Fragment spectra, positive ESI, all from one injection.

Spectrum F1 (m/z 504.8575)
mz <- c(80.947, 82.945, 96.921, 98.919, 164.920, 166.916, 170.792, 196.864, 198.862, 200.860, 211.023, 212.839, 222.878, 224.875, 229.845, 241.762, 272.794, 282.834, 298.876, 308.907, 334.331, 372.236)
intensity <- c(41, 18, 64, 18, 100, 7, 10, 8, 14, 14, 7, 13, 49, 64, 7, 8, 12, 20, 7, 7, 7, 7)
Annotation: Reads as inorganic or metal-containing ion. RT = 0.6 min

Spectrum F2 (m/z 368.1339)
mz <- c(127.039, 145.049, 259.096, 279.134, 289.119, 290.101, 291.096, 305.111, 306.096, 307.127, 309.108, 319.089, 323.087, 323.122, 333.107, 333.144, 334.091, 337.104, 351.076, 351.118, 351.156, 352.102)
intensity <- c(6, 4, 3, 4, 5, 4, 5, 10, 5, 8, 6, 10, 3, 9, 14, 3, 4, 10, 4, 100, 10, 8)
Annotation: Reads as metal adduct ion. RT = 1.6 min

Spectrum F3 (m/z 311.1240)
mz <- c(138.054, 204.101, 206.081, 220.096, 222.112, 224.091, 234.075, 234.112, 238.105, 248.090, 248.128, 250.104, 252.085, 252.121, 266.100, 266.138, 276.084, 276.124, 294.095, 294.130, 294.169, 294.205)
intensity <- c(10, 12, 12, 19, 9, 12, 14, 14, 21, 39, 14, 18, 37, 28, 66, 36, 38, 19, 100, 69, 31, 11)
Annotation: Tentative composition C14H19N2O6+. RT = 2.3 min

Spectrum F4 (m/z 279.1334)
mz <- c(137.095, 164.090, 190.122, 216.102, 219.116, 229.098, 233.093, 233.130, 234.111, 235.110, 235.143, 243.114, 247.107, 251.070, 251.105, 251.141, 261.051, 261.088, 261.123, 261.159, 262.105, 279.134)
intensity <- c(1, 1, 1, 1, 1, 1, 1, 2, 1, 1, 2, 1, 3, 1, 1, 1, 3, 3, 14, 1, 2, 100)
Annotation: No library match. Formula candidates: C14H19N2O4+ (score 0.90, explains 40%). If right, neutral C14H18N2O4, [M+H]+. Assuming C14H19N2O4+: fragments: 262.105 C14H16NO4+, 261.123 C14H17N2O3+, 247.107 C13H15N2O3+, 235.143 C13H19N2O2+, 234.111 C13H16NO3+, 190.122 C12H16NO+, 137.095 C9H13O+. Mass differences fit NH3 to 262.105, H2O to 261.123, CH4O to 247.107, CO2 to 235.143. RT = 2.5 min

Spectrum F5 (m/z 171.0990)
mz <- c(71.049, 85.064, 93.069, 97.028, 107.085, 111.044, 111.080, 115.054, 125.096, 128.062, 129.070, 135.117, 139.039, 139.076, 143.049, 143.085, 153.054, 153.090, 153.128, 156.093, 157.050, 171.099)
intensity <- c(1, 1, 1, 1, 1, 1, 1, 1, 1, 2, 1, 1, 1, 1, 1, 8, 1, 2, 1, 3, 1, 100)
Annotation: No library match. No confident formula. Small ions: 125.096 C8H13O+, 111.080 C7H11O+, 111.044 C6H7O2+, 97.028 C5H5O2+. RT = 3.3 min

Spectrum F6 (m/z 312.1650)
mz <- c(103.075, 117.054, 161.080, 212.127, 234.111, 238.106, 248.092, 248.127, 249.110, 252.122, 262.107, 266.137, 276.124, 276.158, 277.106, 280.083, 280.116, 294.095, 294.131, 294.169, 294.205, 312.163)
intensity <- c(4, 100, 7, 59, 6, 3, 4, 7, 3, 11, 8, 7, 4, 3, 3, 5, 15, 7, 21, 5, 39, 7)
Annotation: Ion formula C12H26NO8+; adduct and structure open. A better scan would help confirm this. RT = 4.0 min.
Peak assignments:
- 312.163 C12H26NO8+ (precursor)
- 212.127 C11H18NO3+ loss of CH8O5
- 161.080 C7H13O4+ loss of C5H13NO4
- 117.054 C5H9O3+ loss of C7H17NO5
- 103.075 C5H11O2+

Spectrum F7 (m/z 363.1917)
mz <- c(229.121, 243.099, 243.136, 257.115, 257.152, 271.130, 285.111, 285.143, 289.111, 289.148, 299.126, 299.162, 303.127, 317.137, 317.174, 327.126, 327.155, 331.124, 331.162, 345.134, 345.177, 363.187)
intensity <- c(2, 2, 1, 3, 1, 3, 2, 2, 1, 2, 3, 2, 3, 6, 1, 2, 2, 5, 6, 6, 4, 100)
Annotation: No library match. No confident formula. Mass differences fit C6H6 to 285.143. RT = 4.6 min

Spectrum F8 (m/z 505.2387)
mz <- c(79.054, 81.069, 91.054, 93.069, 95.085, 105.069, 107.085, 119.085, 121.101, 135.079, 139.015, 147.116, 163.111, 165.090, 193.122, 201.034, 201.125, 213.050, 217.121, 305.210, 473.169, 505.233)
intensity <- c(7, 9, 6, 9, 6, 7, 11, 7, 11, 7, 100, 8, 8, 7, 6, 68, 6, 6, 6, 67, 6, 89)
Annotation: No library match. No confident formula. Small ions: 165.090 C10H13O2+, 163.111 C11H15O+, 147.116 C11H15+, 135.079 C9H11O+, 121.101 C9H13+, 119.085 C9H11+, 107.085 C8H11+, 105.069 C8H9+, 95.085 C7H11+, 93.069 C7H9+, 91.054 C7H7+, 81.069 C6H9+, 79.054 C6H7+. RT = 7.6 min

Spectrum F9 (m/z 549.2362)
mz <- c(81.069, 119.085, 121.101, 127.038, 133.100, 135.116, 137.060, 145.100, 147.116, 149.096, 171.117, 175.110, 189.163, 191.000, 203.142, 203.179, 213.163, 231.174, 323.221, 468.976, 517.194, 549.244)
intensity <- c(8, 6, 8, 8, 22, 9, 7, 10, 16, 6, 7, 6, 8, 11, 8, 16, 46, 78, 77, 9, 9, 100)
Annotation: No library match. No confident formula. Small ions: 149.096 C10H13O+, 147.116 C11H15+, 145.100 C11H13+, 137.060 C8H9O2+, 135.116 C10H15+, 133.100 C10H13+, 127.038 C6H7O3+, 121.101 C9H13+, 119.085 C9H11+, 81.069 C6H9+. RT = 7.8 min

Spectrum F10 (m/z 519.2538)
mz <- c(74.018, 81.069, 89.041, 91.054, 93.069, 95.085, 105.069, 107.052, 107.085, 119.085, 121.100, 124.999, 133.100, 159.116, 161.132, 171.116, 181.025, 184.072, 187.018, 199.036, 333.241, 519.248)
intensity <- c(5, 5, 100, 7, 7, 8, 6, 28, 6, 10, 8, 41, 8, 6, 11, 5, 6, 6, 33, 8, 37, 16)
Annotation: Tentative composition C25H44O7PS+. RT = 8.5 min.
Peak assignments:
- 519.248 C25H44O7PS+ (precursor)
- 333.241 C21H33O3+ loss of C4H11O4PS
- 199.036 C5H12O6P+
- 187.018 C4H12O4PS+
- 181.025 C5H10O5P+
- 171.116 C13H15+
- 161.132 C12H17+
- 159.116 C12H15+
- 133.100 C10H13+
- 124.999 C2H6O4P+
- 121.100 C9H13+
- 119.085 C9H11+
- 107.085 C8H11+
- 107.052 C4H11OS+
- 105.069 C8H9+
- 95.085 C7H11+
- 93.069 C7H9+
- 91.054 C7H7+
- 89.041 C4H9S+
- 81.069 C6H9+

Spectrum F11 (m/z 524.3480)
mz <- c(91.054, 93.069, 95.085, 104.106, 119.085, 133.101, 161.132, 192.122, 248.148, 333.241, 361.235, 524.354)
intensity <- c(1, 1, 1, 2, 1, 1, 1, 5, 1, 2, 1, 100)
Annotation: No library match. Formula candidates: C31H46N3O4+ (score 0.40, explains 91%). Small ions: 161.132 C12H17+, 133.101 C10H13+, 119.085 C9H11+, 104.106 C5H14NO+, 95.085 C7H11+, 93.069 C7H9+, 91.054 C7H7+. RT = 8.6 min

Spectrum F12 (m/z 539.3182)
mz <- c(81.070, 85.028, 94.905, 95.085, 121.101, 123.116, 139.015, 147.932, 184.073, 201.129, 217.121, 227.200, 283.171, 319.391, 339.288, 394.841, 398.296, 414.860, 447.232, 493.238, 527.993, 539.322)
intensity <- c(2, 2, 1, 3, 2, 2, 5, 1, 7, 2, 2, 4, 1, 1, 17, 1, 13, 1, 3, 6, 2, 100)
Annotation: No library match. No confident formula. Mass differences fit C2H8NO4P to 398.296. Small ions: 123.116 C9H15+, 121.101 C9H13+, 95.085 C7H11+, 85.028 C4H5O2+, 81.070 C6H9+. RT = 9.5 min

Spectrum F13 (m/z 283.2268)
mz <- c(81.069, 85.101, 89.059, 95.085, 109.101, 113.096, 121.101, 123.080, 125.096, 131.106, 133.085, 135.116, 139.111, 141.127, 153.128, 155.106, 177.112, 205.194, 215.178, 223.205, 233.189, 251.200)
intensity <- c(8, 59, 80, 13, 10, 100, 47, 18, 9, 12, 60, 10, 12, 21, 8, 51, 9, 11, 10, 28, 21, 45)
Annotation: Tentative composition C17H31O3+. RT = 10.0 min.
Possible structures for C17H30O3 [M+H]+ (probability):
- 0.29 6-Oxabicyclo[3.1.0]hexane-2-undecanoic acid methyl ester, COC(=O)CCCCCCCCCCC1CCC2OC12
- 0.06 methyl 2-(cyclohexylmethyl)-5-ethyl-3-oxoheptanoate, CCC(CC)CC(=O)C(CC1CCCCC1)C(=O)OC
- 0.04 3-oxo-2-pentylcyclopentane-1-hexanoic acid methyl ester, CCCCCC1C(=O)CCC1CCCCCC(=O)OC
- 0.61 not listed
Peak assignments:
- 251.200 C16H27O2+ loss of CH4O
- 233.189 C16H25O+ loss of CH6O2
- 223.205 C15H27O+ loss of C2H4O2
- 215.178 C16H23+ loss of CH8O3
- 205.194 C15H25+ loss of C2H6O3
- 155.106 C9H15O2+ loss of C8H16O
- 153.128 C10H17O+ loss of C7H14O2
- 141.127 C9H17O+ loss of C8H14O2
- 139.111 C9H15O+ loss of C8H16O2
- 135.116 C10H15+ loss of C7H16O3
- 131.106 C7H15O2+ loss of C10H16O
- 125.096 C8H13O+ loss of C9H18O2
- 123.080 C8H11O+ loss of C9H20O2
- 121.101 C9H13+ loss of C8H18O3
- 113.096 C7H13O+ loss of C10H18O2
- 109.101 C8H13+ loss of C9H18O3
- 95.085 C7H11+ loss of C10H20O3
- 85.101 C6H13+ loss of C11H18O3
- 81.069 C6H9+

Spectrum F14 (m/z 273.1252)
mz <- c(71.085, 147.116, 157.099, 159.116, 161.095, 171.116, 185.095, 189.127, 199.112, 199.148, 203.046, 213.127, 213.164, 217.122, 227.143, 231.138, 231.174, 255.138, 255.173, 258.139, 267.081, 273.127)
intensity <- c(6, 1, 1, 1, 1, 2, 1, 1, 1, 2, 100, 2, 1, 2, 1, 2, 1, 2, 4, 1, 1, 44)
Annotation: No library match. Formula candidates: C13H22O4P+ (score 0.17, explains 52%). Small ions: 71.085 C5H11+. RT = 10.1 min

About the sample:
Source given for the study: environmental samples
Acquired on: LTQ Orbitrap Elite
Material: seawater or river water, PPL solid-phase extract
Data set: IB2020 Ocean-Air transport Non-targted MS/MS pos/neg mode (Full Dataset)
